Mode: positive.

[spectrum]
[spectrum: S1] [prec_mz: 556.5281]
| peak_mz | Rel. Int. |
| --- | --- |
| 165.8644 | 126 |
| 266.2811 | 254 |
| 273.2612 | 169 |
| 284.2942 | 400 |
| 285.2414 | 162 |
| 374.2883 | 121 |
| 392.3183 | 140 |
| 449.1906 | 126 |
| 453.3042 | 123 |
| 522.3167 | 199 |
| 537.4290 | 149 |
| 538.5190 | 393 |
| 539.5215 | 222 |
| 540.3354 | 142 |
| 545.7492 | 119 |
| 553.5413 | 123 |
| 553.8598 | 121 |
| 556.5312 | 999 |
Best ion formula, uncertain: C34H70NO4+. Eluted at 517 s.

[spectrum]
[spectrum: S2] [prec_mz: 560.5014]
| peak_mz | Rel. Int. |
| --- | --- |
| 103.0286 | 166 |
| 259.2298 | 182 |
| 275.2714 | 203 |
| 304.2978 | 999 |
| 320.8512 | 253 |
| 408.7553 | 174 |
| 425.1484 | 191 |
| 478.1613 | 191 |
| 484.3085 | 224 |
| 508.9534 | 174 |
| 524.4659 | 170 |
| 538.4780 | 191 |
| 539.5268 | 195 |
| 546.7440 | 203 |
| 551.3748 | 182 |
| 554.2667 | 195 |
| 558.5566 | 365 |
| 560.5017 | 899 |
The ion is C34H67NNaO3+. This ion alone may not settle the call. Some main peaks are unassigned, so the spectrum may be mixed. Eluted at 576 s.

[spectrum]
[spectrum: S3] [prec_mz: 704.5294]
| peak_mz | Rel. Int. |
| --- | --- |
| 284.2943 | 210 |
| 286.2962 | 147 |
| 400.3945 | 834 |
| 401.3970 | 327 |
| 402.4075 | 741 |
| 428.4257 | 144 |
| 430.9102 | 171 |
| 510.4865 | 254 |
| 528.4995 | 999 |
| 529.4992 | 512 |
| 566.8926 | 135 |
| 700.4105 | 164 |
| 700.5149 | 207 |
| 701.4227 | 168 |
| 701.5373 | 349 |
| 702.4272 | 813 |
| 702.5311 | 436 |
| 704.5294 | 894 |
Likely formula C38H73NO10 ([M+H]+, ion C38H74NO10+). Eluted at 580 s.
Annotated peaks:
- 704.5294: C38H74NO10+ (precursor)
- 529.4992: C36H65O2+
- 528.4995: C32H66NO4+
- 510.4865: C32H64NO3+
- 402.4075: C28H52N+
- 284.2943: C18H38NO+
Possible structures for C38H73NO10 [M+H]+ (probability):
- Alpha-Galactouronosylceramide II, CCCCCCCCCCCCCCCC(O)C(COC1OC(C(=O)O)C(O)C(O)C1O)NC(=O)C(O)CCCCCCCCCCCC 0.44
- not listed 0.56

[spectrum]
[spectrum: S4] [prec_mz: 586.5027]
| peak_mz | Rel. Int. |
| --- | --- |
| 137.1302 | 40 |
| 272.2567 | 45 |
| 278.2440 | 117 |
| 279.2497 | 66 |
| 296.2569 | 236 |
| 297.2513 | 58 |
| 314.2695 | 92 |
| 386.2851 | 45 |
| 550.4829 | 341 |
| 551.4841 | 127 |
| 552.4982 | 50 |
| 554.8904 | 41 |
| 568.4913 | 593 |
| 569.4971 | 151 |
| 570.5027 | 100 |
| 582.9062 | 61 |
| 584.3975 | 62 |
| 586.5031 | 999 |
Best ion formula, uncertain: C34H68NO6+. Eluted at 614 s.
Annotated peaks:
- 586.5031: C34H68NO6+ (precursor)
- 568.4913: C34H66NO5+ (H2O lost)
- 550.4829: C34H64NO4+ (2 H2O lost)
- 314.2695: C18H36NO3+
- 296.2569: C18H34NO2+
- 272.2567: C16H34NO2+

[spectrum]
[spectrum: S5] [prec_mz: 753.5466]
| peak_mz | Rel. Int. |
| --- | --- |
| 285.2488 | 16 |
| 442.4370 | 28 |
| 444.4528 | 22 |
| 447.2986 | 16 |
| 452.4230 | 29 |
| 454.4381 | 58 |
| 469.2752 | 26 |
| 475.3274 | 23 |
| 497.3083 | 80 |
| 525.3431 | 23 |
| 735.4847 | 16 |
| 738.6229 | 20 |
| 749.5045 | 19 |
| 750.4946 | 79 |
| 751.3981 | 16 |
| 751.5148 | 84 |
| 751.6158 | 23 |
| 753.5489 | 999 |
Best ion formula, uncertain: C41H78NaO10+. This ion alone may not settle the call. Eluted at 676 s.

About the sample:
Source: Cyanobacteria
Acquired on: maXis
Preparation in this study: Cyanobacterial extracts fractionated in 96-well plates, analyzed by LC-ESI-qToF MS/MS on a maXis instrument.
Method: LC-ESI-qToF MS/MS, maXis
Dataset: Cyanobacteria
